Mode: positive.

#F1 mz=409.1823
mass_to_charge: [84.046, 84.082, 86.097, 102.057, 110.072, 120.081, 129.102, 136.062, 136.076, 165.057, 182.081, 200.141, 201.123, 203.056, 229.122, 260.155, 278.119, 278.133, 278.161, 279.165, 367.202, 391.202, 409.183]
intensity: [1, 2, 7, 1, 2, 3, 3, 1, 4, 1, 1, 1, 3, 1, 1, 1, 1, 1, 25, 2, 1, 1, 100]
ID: Fragments with one fitting formula: 136.076 C8H10NO+, 129.102 C6H13N2O+, 120.081 C8H10N+, 86.097 C5H12N+. Possible markers: 136.076 (tyrosine immonium), 86.097 (leucine or isoleucine immonium). Eluted at 1.9 min.

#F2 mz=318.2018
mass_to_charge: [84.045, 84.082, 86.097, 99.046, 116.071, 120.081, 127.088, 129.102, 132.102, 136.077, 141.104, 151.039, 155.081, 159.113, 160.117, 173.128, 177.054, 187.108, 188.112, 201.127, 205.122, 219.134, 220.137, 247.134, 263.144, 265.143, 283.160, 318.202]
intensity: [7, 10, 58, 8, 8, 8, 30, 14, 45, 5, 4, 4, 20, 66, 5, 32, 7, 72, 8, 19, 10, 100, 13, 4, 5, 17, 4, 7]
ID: Best ion formula, uncertain: C14H28N3O5+. A better scan would help confirm this. (p = 0.67). Eluted at 1.9 min.
Peak assignments: m/z 84.045 C4H6NO+; m/z 86.097 C5H12N+; m/z 116.071 C5H10NO2+; m/z 120.081 C8H10N+; m/z 129.102 C6H13N2O+; m/z 132.102 C6H14NO2+; m/z 151.039 C8H7O3+; m/z 155.081 C7H11N2O2+; m/z 159.113 C7H15N2O2+; m/z 173.128 C8H17N2O2+; m/z 187.108 C8H15N2O3+; m/z 201.127 C12H15N3+•; m/z 205.122 C13H17O2+; m/z 219.134 C9H19N2O4+ (loss of C5H9NO); m/z 318.202 C14H28N3O5+ (precursor)

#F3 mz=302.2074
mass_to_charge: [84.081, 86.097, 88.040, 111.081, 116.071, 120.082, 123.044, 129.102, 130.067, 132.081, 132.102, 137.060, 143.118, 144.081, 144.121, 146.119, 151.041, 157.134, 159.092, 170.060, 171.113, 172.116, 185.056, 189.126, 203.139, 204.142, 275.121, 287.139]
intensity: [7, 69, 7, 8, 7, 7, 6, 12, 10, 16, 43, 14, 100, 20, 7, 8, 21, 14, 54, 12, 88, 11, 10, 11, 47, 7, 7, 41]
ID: Best ion formula, uncertain: C14H28N3O4+. (p = 0.57). Eluted at 1.9 min.
Peak assignments: m/z 84.081 C5H10N+; m/z 86.097 C5H12N+; m/z 88.040 C3H6NO2+; m/z 111.081 C7H11O+; m/z 116.071 C5H10NO2+; m/z 123.044 C7H7O2+; m/z 129.102 C6H13N2O+; m/z 132.081 C9H10N+; m/z 132.102 C6H14NO2+; m/z 137.060 C8H9O2+; m/z 143.118 C7H15N2O+; m/z 144.081 C10H10N+; m/z 157.134 C8H17N2O+; m/z 159.092 C10H11N2+; m/z 171.113 C8H15N2O2+; m/z 189.126 C11H15N3+•; m/z 203.139 C9H19N2O3+ (loss of C5H9NO)
Structure candidates for C14H27N3O4 [M+H]+, most likely first: Gly-Ile-Ile, CCC(C)C(NC(=O)C(NC(=O)CN)C(C)CC)C(=O)O, p=7%; Gly-Leu-Ile, CCC(C)C(NC(=O)C(CC(C)C)NC(=O)CN)C(=O)O, p=6%; Gly-Ile-Leu, CCC(C)C(NC(=O)CN)C(=O)NC(CC(C)C)C(=O)O, p=5%; CC(C)CC(N)C(=O)NCC(=O)NC(CC(C)C)C(=O)O, p=4%; Ala-Val-Ile, CCC(C)C(NC(=O)C(NC(=O)C(C)N)C(C)C)C(=O)O, p=4%; not listed, p=74%

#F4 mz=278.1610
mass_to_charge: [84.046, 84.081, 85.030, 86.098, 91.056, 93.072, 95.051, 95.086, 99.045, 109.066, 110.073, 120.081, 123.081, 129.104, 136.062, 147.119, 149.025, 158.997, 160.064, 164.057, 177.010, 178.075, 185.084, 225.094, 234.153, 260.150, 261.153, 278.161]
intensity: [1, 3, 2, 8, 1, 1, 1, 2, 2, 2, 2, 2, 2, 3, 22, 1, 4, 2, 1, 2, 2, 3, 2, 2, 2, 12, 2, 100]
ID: Mass differences fit H2O to 260.150. Fragments with one fitting formula: 99.045 C5H7O2+, 95.086 C7H11+, 84.081 C5H10N+. Eluted at 2.0 min.

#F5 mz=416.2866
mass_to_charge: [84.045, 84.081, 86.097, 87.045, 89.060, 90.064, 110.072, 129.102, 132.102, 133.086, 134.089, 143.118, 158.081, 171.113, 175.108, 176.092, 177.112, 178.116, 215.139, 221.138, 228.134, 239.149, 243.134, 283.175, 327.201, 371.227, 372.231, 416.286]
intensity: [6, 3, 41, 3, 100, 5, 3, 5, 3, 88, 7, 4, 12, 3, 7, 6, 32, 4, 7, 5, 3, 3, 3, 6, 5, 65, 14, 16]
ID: Best ion formula, uncertain: C18H42NO9+. Likely class: Organooxygen compounds. (p = 0.84). Eluted at 2.0 min.
Peak assignments: m/z 89.060 C4H9O2+; m/z 133.086 C6H13O3+; m/z 158.081 C7H12NO3+; m/z 176.092 C7H14NO4+; m/z 177.112 C8H17O4+; m/z 221.138 C10H21O5+; m/z 283.175 C12H27O7+; m/z 327.201 C14H31O8+ (loss of C4H11NO); m/z 371.227 C16H35O9+ (loss of C2H7N); m/z 416.286 C18H42NO9+ (precursor)

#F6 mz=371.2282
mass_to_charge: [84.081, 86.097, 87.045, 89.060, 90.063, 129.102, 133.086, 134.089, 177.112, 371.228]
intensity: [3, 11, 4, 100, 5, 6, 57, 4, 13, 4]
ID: Formula candidates: C17H31N4O5+ (86% of fragment height). Fragments with one fitting formula: 133.086 C6H13O3+, 89.060 C4H9O2+, 86.097 C5H12N+. Possible markers: 133.086 (polyethylene glycol unit), 89.060 (polyethylene glycol unit). Eluted at 2.0 min.

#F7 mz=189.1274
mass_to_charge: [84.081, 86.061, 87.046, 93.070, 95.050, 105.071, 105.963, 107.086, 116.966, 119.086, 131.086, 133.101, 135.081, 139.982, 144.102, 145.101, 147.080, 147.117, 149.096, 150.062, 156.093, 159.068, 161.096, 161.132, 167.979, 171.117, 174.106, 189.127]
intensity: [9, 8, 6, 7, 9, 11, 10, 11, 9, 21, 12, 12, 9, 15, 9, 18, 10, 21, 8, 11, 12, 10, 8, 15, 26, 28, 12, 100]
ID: Mass differences fit H2O to 171.117, CO to 161.132, C2H2O to 147.117, C3H6 to 147.080. Fragments with one fitting formula: 171.117 C13H15+, 161.132 C12H17+, 147.117 C11H15+, 145.101 C11H13+, 135.081 C9H11O+, 133.101 C10H13+, 131.086 C10H11+, 119.086 C9H11+, 107.086 C8H11+, 95.050 C6H7O+, 93.070 C7H9+. Eluted at 2.0 min.

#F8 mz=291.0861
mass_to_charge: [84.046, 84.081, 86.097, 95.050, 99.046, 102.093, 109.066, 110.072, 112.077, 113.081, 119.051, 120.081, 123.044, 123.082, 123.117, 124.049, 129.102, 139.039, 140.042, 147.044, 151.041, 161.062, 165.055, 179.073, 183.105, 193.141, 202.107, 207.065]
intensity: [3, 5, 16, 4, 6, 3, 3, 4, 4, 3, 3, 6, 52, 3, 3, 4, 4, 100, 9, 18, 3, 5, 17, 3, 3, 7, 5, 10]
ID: Fragments with one fitting formula: 123.044 C7H7O2+, 120.081 C8H10N+, 86.097 C5H12N+, 84.081 C5H10N+. Possible markers: 86.097 (leucine or isoleucine immonium). Eluted at 2.0 min.

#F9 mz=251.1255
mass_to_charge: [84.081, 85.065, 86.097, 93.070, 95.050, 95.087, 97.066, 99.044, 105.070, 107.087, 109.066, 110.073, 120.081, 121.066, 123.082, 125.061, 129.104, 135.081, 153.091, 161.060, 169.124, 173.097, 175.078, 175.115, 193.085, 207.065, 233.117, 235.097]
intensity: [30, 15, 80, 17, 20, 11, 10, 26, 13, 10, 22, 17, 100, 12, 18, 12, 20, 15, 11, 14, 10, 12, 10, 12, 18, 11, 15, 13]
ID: Fragments with one fitting formula: 120.081 C8H10N+, 99.044 C5H7O2+, 95.050 C6H7O+, 93.070 C7H9+, 86.097 C5H12N+, 85.065 C5H9O+, 84.081 C5H10N+. Possible markers: 120.081 (phenylalanine immonium), 86.097 (leucine or isoleucine immonium), 84.081 (lysine or pipecolate immonium). Eluted at 2.0 min.

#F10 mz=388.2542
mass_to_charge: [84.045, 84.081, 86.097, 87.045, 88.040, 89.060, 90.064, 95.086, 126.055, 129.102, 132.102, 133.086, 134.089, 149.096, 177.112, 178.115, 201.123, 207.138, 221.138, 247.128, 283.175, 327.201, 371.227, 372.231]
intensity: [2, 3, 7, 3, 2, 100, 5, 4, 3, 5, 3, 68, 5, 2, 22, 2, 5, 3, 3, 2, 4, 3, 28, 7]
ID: [M+NH4]+ of C16H34O9, probably Octaethylene glycol, OCCOCCOCCOCCOCCOCCOCCOCCO. Likely class: Organooxygen compounds. (p = 0.88). Eluted at 2.0 min.
Peak assignments: m/z 89.060 C4H9O2+ (piece *CCOCCO); m/z 133.086 C6H13O3+ (piece *CCOCCOCCO); m/z 177.112 C8H17O4+ (piece *CCOCCOCCOCCO); m/z 371.227 C16H35O9+ (loss of NH3)
Structure candidates for C16H34O9 [M+NH4]+, most likely first: Octaethylene glycol, OCCOCCOCCOCCOCCOCCOCCOCCO, p=88%; not listed, p=12%

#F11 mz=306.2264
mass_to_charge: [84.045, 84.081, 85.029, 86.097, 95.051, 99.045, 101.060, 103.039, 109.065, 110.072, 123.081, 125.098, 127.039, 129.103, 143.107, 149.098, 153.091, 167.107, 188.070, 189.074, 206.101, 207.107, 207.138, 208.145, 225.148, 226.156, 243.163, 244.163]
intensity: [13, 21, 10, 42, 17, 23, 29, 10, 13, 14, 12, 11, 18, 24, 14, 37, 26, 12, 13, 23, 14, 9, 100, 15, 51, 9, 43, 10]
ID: Best ion formula, uncertain: C15H32NO5+. (p = 0.59). Eluted at 2.0 min.
Peak assignments: m/z 85.029 C4H5O2+; m/z 99.045 C5H7O2+; m/z 101.060 C5H9O2+; m/z 103.039 C4H7O3+; m/z 109.065 C7H9O+; m/z 123.081 C8H11O+; m/z 127.039 C6H7O3+; m/z 143.107 C8H15O2+; m/z 153.091 C9H13O2+; m/z 167.107 C10H15O2+; m/z 207.138 C13H19O2+ (loss of C2H13NO3); m/z 225.148 C13H21O3+ (loss of C2H11NO2)

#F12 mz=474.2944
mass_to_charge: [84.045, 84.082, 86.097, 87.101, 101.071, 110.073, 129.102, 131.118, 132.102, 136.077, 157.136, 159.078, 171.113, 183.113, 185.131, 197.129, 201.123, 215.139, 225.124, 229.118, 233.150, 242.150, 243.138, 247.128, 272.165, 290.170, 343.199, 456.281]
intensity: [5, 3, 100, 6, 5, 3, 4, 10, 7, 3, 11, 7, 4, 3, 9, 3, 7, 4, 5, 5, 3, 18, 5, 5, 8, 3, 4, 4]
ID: Best ion formula, uncertain: C21H40N5O7+. A better scan would help confirm this. (p = 0.56). Eluted at 2.0 min.
Peak assignments: m/z 84.045 C4H6NO+; m/z 86.097 C5H12N+; m/z 101.071 C4H9N2O+; m/z 129.102 C6H13N2O+; m/z 131.118 C6H15N2O+; m/z 132.102 C6H14NO2+; m/z 201.123 C9H17N2O3+; m/z 215.139 C10H19N2O3+; m/z 225.124 C11H17N2O3+; m/z 229.118 C10H17N2O4+; m/z 242.150 C11H20N3O3+; m/z 243.138 C16H19O2+; m/z 247.128 C10H19N2O5+

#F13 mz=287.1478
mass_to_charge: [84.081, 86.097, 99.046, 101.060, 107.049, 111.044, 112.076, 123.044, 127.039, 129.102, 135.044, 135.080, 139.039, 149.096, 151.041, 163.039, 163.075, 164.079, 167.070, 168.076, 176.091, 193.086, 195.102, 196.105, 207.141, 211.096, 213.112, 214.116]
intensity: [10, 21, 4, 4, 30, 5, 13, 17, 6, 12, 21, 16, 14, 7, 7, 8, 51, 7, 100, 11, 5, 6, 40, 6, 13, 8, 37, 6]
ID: Fragments with one fitting formula: 129.102 C6H13N2O+, 127.039 C6H7O3+, 123.044 C7H7O2+, 112.076 C6H10NO+, 111.044 C6H7O2+, 107.049 C7H7O+, 86.097 C5H12N+, 84.081 C5H10N+. Possible markers: 86.097 (leucine or isoleucine immonium). Eluted at 2.0 min.

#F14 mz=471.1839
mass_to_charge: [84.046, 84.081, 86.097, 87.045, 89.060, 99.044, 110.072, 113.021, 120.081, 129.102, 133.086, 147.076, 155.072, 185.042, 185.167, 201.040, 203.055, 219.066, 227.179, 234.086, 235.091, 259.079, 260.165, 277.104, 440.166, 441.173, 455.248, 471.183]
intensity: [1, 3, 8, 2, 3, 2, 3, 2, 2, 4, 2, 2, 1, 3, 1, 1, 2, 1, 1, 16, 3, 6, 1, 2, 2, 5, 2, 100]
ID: Mass differences fit CH2O to 441.173. Fragments with one fitting formula: 147.076 C5H11N2O3+, 133.086 C6H13O3+, 129.102 C6H13N2O+, 120.081 C8H10N+, 99.044 C5H7O2+, 89.060 C4H9O2+, 87.045 C4H7O2+, 86.097 C5H12N+, 84.081 C5H10N+. Possible markers: 89.060 (polyethylene glycol unit), 86.097 (leucine or isoleucine immonium), 84.081 (lysine or pipecolate immonium). Eluted at 2.1 min.

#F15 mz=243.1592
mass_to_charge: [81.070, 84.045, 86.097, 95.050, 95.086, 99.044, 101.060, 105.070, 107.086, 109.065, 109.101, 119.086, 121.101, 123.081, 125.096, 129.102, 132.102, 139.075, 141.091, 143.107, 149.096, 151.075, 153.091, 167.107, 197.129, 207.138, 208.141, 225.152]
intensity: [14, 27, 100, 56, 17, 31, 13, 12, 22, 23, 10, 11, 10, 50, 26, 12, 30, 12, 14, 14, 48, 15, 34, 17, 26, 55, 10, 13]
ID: Mass differences fit 2 H2O to 207.138. Fragments with one fitting formula: 143.107 C8H15O2+, 125.096 C8H13O+, 123.081 C8H11O+, 121.101 C9H13+, 109.101 C8H13+, 109.065 C7H9O+, 107.086 C8H11+, 101.060 C5H9O2+, 99.044 C5H7O2+, 95.086 C7H11+, 95.050 C6H7O+, 86.097 C5H12N+, 81.070 C6H9+. Possible markers: 86.097 (leucine or isoleucine immonium). Eluted at 2.1 min.

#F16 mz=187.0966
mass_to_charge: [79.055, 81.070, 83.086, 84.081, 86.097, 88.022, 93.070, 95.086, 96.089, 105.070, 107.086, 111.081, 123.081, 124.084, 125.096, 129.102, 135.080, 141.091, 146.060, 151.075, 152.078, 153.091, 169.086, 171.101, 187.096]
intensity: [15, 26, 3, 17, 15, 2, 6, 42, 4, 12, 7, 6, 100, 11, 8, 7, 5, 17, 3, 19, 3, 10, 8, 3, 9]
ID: Mass differences fit 2 H2O to 151.075, CH2O2 to 141.091, CH2O2 + H2O to 123.081. Fragments with one fitting formula: 125.096 C8H13O+, 123.081 C8H11O+, 111.081 C7H11O+, 107.086 C8H11+, 95.086 C7H11+, 93.070 C7H9+, 84.081 C5H10N+, 81.070 C6H9+, 79.055 C6H7+. Possible markers: 84.081 (lysine or pipecolate immonium). Eluted at 2.1 min.

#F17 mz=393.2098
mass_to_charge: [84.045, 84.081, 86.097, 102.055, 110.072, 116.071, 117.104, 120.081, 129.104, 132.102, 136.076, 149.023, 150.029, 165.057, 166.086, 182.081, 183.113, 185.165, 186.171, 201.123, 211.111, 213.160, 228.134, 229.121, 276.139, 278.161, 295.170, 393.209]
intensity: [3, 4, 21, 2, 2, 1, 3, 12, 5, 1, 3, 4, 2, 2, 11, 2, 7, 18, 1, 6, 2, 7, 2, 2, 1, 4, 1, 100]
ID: Fragments with one fitting formula: 120.081 C8H10N+, 116.071 C5H10NO2+, 102.055 C4H8NO2+, 86.097 C5H12N+, 84.081 C5H10N+, 84.045 C4H6NO+. Possible markers: 120.081 (phenylalanine immonium), 86.097 (leucine or isoleucine immonium), 84.081 (lysine or pipecolate immonium). Eluted at 2.1 min.

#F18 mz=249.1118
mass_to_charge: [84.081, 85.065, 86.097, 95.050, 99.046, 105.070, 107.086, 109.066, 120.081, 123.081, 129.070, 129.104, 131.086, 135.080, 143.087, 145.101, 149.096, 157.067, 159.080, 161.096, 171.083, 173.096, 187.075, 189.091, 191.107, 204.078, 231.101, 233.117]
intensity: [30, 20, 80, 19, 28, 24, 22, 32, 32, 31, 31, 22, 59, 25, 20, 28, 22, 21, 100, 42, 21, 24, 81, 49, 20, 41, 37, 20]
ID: Mass differences fit H2O to 231.101, C2H4O2 to 189.091. Fragments with one fitting formula: 145.101 C11H13+, 131.086 C10H11+, 129.070 C10H9+, 123.081 C8H11O+, 120.081 C8H10N+, 107.086 C8H11+, 105.070 C8H9+, 95.050 C6H7O+, 86.097 C5H12N+, 85.065 C5H9O+, 84.081 C5H10N+. Possible markers: 120.081 (phenylalanine immonium), 86.097 (leucine or isoleucine immonium), 84.081 (lysine or pipecolate immonium). Eluted at 2.1 min.

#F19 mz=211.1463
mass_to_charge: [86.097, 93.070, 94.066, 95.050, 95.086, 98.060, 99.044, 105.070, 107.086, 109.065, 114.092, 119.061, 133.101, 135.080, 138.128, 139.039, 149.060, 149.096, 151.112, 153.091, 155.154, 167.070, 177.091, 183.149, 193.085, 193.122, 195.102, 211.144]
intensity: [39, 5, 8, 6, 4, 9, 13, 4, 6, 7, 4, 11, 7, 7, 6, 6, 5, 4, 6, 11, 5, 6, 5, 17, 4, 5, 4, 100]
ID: Best ion formula, uncertain: C11H19N2O2+. (p = 0.87). Eluted at 2.1 min.
Peak assignments: m/z 86.097 C5H12N+; m/z 93.070 C7H9+; m/z 94.066 C6H8N+; m/z 95.050 C6H7O+; m/z 95.086 C7H11+; m/z 98.060 C5H8NO+; m/z 99.044 C5H7O2+; m/z 105.070 C8H9+; m/z 107.086 C8H11+; m/z 109.065 C7H9O+; m/z 114.092 C6H12NO+ (loss of C5H7NO); m/z 133.101 C10H13+ (loss of CH6N2O2); m/z 135.080 C9H11O+ (loss of C2H8N2O); m/z 138.128 C9H16N+ (loss of C2H3NO2); m/z 149.096 C10H13O+ (loss of CH6N2O); m/z 151.112 C10H15O+ (loss of CH4N2O); m/z 153.091 C9H13O2+ (loss of C2H6N2); m/z 155.154 C9H19N2+ (loss of C2O2); m/z 183.149 C10H19N2O+ (loss of CO); m/z 211.144 C11H19N2O2+ (precursor)

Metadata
Listed for the study as a whole: Homo sapiens, environmental samples
Acquired on: Orbitrap (Q-Exactive)
Preparation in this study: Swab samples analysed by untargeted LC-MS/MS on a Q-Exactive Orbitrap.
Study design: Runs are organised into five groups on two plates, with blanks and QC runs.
Sample metadata: material: swab
Accession: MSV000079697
